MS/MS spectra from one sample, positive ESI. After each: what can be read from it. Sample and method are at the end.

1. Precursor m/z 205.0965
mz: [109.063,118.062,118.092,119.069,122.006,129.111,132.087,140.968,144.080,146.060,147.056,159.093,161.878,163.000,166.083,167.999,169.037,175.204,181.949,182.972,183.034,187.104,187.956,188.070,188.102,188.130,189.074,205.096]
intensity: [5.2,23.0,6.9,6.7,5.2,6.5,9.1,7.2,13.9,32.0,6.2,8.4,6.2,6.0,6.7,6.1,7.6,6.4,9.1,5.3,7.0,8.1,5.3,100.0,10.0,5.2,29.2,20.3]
ann: [null,null,null,null,null,null,null,null,"C10H10N+ loss of CH3NO2","C9H8NO+ loss of C2H5NO","C8H7N2O+ loss of C3H6O",null,null,null,null,null,null,null,null,null,null,null,null,"C11H10NO2+ loss of NH3",null,null,null,"C11H13N2O2+ (precursor)"]
Interpretation: Likely formula C11H12N2O2 ([M+H]+, ion C11H13N2O2+). RT 0.8 min.

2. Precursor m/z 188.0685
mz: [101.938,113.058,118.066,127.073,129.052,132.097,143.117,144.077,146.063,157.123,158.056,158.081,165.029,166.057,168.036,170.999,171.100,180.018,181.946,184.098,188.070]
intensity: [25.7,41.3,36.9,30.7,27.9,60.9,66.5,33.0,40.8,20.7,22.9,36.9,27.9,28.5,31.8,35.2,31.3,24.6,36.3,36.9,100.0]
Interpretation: The ion is C11H10NO2+. This scan alone may not settle the call. Some main peaks are unassigned, so the spectrum may be mixed. RT 0.8 min.

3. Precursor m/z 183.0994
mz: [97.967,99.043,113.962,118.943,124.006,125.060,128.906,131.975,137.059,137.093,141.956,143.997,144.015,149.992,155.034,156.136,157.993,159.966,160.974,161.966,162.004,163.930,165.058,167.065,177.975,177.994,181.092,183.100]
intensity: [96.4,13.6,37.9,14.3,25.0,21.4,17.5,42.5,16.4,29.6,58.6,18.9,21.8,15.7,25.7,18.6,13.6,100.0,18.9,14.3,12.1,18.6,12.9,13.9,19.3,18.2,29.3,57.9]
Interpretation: Neutral losses: CH2O2 to 137.093, C2H6O to 137.059. Fragments with one fitting formula: 125.060 C7H9O2+. Formula: undetermined. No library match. RT 0.8 min.

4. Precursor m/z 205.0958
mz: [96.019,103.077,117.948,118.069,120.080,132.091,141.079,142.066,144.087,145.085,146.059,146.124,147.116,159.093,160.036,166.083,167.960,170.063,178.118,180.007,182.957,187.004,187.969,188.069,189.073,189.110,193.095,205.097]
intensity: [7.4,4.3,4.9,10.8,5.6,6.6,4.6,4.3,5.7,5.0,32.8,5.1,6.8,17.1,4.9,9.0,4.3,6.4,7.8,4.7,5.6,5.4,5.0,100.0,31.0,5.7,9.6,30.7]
ann: [null,null,null,null,"C8H10N+ loss of C3H3NO2",null,null,"C10H8N+ loss of CH5NO2",null,null,"C9H8NO+ loss of C2H5NO",null,null,null,null,null,null,null,null,null,null,null,null,"C11H10NO2+ loss of NH3",null,null,null,"C11H13N2O2+ (precursor)"]
Interpretation: Likely formula C11H12N2O2 ([M+H]+, ion C11H13N2O2+). RT 0.8 min.
Chance of each structure for C11H12N2O2 [M+H]+: Tryptophan, NC(Cc1c[nH]c2ccccc12)C(=O)O (0.19); 2-(1H-indol-3-ylmethylamino)acetic acid, O=C(O)CNCc1c[nH]c2ccccc12 (0.05); something else (0.76)

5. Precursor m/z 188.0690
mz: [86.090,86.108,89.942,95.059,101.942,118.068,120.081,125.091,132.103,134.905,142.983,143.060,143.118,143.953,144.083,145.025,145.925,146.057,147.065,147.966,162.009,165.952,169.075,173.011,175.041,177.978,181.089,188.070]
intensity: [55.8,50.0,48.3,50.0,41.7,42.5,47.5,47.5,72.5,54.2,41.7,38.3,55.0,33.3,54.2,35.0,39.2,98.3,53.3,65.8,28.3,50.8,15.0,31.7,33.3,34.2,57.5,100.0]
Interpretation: Ion formula probably C11H10NO2+. This scan alone may not settle the call. Some main peaks are unassigned, so the spectrum may be mixed. RT 0.8 min.

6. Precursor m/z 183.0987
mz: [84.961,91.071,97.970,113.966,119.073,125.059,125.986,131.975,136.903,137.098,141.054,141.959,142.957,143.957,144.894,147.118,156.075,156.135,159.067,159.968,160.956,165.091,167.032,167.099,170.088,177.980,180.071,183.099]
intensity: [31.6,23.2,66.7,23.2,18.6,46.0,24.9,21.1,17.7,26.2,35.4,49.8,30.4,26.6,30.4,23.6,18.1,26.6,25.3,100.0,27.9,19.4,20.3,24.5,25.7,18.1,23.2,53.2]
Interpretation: Ion formula probably C6H11N6O+. The call may need more than this one scan. Some main peaks are unassigned, so the spectrum may be mixed. RT 0.9 min.

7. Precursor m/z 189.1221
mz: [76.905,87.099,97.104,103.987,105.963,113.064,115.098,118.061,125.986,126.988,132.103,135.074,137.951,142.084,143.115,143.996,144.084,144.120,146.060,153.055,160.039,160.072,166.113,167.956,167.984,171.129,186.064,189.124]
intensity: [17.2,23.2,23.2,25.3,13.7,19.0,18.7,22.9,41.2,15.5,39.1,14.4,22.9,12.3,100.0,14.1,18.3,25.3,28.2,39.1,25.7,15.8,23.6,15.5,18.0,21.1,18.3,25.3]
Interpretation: The ion is C8H17N2O3+. This scan alone may not settle the call. Some main peaks are unassigned, so the spectrum may be mixed. RT 0.9 min.

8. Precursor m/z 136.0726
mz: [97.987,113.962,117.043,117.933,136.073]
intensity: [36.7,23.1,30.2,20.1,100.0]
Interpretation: The ion is C6H11NNaO+. This ion alone may not settle the call. Some main peaks are unassigned, so the spectrum may be mixed. RT 1.0 min.

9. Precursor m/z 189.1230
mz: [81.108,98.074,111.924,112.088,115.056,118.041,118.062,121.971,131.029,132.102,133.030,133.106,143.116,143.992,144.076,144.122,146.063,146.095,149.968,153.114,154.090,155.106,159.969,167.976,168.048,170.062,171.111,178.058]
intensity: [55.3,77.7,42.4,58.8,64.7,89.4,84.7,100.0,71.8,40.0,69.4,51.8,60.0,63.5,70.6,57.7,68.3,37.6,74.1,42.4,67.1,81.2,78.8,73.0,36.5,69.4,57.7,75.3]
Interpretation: Ion formula probably C8H17N2O3+. Some main peaks are unassigned, so the spectrum may be mixed. RT 1.1 min.

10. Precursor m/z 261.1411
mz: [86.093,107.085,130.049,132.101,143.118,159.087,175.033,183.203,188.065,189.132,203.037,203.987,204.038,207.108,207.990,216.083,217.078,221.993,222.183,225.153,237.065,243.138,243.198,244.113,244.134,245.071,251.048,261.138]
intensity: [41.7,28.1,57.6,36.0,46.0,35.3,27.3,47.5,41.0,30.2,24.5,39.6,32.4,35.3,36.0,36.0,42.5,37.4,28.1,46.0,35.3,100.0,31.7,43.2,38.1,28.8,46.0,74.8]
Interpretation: Neutral losses: NH3 to 244.113, C2H7N to 216.083. Fragments with one fitting formula: 107.085 C8H11+. Formula: undetermined. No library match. RT 1.1 min.

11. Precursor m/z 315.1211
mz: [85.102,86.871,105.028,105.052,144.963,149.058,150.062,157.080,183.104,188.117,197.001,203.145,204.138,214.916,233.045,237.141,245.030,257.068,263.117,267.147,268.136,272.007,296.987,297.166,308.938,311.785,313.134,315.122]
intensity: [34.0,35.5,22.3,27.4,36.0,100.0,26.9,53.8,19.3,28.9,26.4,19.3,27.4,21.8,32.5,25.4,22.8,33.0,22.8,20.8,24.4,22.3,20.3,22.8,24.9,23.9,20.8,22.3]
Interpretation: Ion formula probably C18H19O5+. Some main peaks are unassigned, so the spectrum may be mixed. RT 1.1 min.

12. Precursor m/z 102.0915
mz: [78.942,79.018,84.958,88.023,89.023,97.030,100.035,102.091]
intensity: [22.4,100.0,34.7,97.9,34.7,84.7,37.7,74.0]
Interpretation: Ion formula probably C5H12NO+. This scan alone may not settle the call. Some main peaks are unassigned, so the spectrum may be mixed. RT 1.1 min.

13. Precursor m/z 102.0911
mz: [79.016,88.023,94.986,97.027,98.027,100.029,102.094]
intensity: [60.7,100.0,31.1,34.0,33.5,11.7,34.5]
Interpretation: Ion formula probably C5H12NO+. This scan alone may not settle the call. Some main peaks are unassigned, so the spectrum may be mixed. RT 1.2 min.

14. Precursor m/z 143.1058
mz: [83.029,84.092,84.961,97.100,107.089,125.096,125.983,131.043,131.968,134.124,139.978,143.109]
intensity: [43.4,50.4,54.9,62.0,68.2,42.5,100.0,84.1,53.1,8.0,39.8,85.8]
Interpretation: Neutral losses: H2O to 125.096, CH2O2 to 97.100. Formula: undetermined. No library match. RT 1.2 min.

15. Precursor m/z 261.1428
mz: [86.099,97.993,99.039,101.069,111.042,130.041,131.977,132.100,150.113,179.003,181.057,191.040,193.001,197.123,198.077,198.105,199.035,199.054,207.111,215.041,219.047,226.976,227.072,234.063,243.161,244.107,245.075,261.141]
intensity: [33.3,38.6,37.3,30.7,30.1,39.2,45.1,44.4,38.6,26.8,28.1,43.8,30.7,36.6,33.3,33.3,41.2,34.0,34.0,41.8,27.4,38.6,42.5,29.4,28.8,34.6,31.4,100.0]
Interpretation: Neutral losses: 3 H2O to 207.111, C5H7NO3 to 132.100. Formula: undetermined. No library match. RT 1.2 min.

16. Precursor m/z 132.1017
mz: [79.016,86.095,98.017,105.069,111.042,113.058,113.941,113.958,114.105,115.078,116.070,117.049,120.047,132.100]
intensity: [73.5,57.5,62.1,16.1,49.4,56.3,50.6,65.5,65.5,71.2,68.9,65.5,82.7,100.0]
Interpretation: Neutral losses: CH2O2 to 86.095. Fragments with one fitting formula: 116.070 C5H10NO2+, 86.095 C5H12N+. Formula: undetermined. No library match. RT 1.2 min.

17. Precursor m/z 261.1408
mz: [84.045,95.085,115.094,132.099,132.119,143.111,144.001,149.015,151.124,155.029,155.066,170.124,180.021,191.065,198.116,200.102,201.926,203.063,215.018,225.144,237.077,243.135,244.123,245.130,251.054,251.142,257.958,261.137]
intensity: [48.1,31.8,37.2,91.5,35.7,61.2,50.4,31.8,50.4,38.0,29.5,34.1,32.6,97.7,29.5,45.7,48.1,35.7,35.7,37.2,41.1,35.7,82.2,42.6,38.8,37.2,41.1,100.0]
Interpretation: Neutral losses: C5H7NO3 to 132.099. Fragments with one fitting formula: 95.085 C7H11+. Formula: undetermined. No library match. RT 1.2 min.

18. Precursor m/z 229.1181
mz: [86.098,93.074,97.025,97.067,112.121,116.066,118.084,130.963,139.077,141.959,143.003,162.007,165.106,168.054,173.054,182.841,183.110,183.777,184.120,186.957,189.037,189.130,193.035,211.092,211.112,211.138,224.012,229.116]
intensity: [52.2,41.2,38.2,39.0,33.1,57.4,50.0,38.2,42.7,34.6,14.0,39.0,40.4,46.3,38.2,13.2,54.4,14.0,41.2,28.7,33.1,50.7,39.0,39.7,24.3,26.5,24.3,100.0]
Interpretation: Ion formula probably C10H17N2O4+. The call may need more than this one scan. Some main peaks are unassigned, so the spectrum may be mixed. RT 1.3 min.

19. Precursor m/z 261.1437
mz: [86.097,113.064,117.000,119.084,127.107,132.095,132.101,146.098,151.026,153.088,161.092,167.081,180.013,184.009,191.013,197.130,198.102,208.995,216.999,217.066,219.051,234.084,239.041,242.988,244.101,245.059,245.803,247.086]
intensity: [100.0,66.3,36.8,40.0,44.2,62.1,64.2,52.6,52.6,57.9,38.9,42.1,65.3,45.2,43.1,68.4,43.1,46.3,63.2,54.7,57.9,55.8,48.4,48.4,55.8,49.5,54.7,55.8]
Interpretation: Neutral losses: C5H7NO3 to 132.101. Fragments with one fitting formula: 86.097 C5H12N+. Formula: undetermined. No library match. RT 1.3 min.

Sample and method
Organism or sample type: Homo sapiens
MS platform: maXis
Preparation in this study: Moist swabs (50% ethanol) extracted in ethanol-water 1:1; reverse phase C18 LC, positive electrospray on a maXis Impact HD QTOF; amitriptyline as internal standard.
Extract: ethanol-water (1:1)
Material: skin swab, pinky finger
Method: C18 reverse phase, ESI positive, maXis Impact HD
Clinical group: healthy
Title: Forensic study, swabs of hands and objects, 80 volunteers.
